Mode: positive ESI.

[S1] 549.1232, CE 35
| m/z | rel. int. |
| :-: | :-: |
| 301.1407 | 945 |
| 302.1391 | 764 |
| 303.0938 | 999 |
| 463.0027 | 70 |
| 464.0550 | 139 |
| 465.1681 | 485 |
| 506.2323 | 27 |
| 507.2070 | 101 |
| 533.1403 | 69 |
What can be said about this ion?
Ion formula probably C25H25O14+. This scan alone may not settle the call. Eluted at 51.4 min.

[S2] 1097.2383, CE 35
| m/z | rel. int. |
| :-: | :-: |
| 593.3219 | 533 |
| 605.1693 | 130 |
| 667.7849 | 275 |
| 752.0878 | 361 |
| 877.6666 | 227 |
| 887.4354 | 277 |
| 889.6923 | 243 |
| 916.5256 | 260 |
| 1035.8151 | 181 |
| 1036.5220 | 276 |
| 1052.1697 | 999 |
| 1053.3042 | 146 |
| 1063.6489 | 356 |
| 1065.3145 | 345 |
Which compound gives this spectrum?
Ion formula probably C50H49O28+. This ion alone may not settle the call. Some main peaks are unassigned, so the spectrum may be mixed. Eluted at 51.5 min.

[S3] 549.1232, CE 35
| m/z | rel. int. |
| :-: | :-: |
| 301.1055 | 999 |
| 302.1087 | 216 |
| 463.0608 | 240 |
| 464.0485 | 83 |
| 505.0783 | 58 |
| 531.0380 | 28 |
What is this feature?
The ion is C25H25O14+. This scan alone may not settle the call. Eluted at 51.3 min.

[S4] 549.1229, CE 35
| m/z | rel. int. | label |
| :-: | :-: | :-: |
| 301.0494 | 999 |  |
| 463.0875 | 250 | C21H19O12+ loss of C4H6O2 |
| 505.1414 | 47 |  |
| 531.0739 | 32 |  |
Annotation?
[M+H]+ of C25H24O14; a weak lead is Luteolin 4'-methyl ether 7-(6''-malonylglucoside), COc1ccc(-c2cc(=O)c3c(O)cc(OC4OC(COC(=O)CC(=O)O)C(O)C(O)C4O)cc3o2)cc1O or something close to it. Class: Flavonoids. This scan alone may not settle the call. Eluted at 51.2 min.
Possible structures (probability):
- Luteolin 4'-methyl ether 7-(6''-malonylglucoside), COc1ccc(-c2cc(=O)c3c(O)cc(OC4OC(COC(=O)CC(=O)O)C(O)C(O)C4O)cc3o2)cc1O as [M+H]+, p=0.16
- Chrysoeriol 7-O-(6''-malonyl-glucoside), COc1cc(-c2cc(=O)c3c(O)cc(OC4OC(COC(=O)CC(=O)O)C(O)C(O)C4O)cc3o2)ccc1O as [M+H]+, p=0.05
- Peonidin 3-(6''-malonyl-glucoside), COc1cc(-c2[o+]c3cc(O)cc(O)c3cc2OC2OC(COC(=O)CC(=O)O)C(O)C(O)C2O)ccc1O as [M]+, p=0.04
- none of these, p=0.75

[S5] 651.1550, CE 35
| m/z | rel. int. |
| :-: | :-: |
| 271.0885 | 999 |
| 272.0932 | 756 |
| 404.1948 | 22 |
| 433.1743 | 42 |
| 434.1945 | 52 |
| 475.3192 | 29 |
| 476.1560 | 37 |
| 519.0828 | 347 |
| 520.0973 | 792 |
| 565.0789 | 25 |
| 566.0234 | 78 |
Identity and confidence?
The ion is C29H31O17+. This scan alone may not settle the call. Some main peaks are unassigned, so the spectrum may be mixed. Eluted at 51.4 min.

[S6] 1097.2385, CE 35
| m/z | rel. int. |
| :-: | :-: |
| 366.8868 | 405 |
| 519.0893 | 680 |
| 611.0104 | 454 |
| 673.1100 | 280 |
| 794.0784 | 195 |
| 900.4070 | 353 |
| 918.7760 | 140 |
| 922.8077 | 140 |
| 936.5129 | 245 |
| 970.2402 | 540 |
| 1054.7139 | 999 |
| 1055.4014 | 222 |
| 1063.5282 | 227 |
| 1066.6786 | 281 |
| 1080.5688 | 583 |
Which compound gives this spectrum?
Ion formula probably C50H49O28+. This ion alone may not settle the call. Some main peaks are unassigned, so the spectrum may be mixed. Eluted at 51.4 min.

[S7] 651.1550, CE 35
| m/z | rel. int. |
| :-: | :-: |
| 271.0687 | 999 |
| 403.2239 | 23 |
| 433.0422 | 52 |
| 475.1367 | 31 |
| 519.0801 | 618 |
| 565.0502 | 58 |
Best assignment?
The ion is C29H31O17+. This scan alone may not settle the call. Eluted at 51.4 min.

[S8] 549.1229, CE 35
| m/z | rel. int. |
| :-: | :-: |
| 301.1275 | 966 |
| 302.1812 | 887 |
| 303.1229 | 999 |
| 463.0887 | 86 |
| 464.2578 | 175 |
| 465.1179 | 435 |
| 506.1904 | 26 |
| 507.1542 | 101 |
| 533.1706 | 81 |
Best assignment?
Ion formula probably C25H25O14+. This scan alone may not settle the call. Eluted at 51.4 min.

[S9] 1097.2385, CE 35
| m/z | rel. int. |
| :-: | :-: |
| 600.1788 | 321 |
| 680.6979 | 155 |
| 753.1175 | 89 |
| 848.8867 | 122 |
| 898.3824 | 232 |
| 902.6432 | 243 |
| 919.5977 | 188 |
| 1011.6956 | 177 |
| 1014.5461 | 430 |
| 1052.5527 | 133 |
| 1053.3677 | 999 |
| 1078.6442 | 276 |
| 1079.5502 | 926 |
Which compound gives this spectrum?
Ion formula probably C50H49O28+. This ion alone may not settle the call. Some main peaks are unassigned, so the spectrum may be mixed. Eluted at 51.4 min.

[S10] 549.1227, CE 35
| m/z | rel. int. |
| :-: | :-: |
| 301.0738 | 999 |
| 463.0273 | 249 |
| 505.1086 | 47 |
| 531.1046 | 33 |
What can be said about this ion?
Ion formula probably C25H25O14+. This scan alone may not settle the call. Eluted at 51.3 min.

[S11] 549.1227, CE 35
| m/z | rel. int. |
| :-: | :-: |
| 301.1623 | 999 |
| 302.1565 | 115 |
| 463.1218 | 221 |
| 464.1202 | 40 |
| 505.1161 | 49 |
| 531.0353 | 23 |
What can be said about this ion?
Ion formula probably C25H25O14+. This scan alone may not settle the call. Eluted at 51.3 min.

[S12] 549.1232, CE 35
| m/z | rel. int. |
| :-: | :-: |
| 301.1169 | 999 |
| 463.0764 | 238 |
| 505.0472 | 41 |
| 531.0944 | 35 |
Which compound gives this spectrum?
The ion is C25H25O14+. This scan alone may not settle the call. Some main peaks are unassigned, so the spectrum may be mixed. Eluted at 51.3 min.

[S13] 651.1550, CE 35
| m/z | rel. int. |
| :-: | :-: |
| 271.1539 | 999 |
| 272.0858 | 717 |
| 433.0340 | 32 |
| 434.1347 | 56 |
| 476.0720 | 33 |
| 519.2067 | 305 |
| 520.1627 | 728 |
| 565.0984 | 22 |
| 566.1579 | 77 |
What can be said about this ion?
The ion is C29H31O17+. This scan alone may not settle the call. Eluted at 51.4 min.

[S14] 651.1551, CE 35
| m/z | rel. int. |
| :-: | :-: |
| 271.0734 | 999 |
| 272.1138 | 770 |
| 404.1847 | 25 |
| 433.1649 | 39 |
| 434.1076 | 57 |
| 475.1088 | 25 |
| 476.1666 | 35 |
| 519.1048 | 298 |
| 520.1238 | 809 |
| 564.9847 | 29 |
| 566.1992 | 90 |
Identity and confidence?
The ion is C29H31O17+. This scan alone may not settle the call. Eluted at 51.4 min.

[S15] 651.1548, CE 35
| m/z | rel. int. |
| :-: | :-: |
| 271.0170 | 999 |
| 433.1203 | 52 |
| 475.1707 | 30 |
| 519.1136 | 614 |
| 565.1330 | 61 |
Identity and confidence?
The ion is C29H31O17+. This scan alone may not settle the call. Eluted at 51.3 min.

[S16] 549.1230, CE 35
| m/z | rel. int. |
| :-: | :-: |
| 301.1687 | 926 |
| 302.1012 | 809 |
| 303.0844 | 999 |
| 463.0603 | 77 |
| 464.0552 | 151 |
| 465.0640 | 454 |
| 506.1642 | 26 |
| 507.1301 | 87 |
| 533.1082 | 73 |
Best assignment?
Ion formula probably C25H25O14+. This scan alone may not settle the call. Eluted at 51.4 min.

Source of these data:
Listed for the study as a whole: Petroselinum crispum, blank sample
Acquired on: LTQ-FT (Thermo Fisher Scientific)
Run details: cultivar: Paramount; tissue: shoot; organism: Petroselinum crispum; treatment: greenhouse grown
Dataset: LC-MS analysis of parsley
Accession: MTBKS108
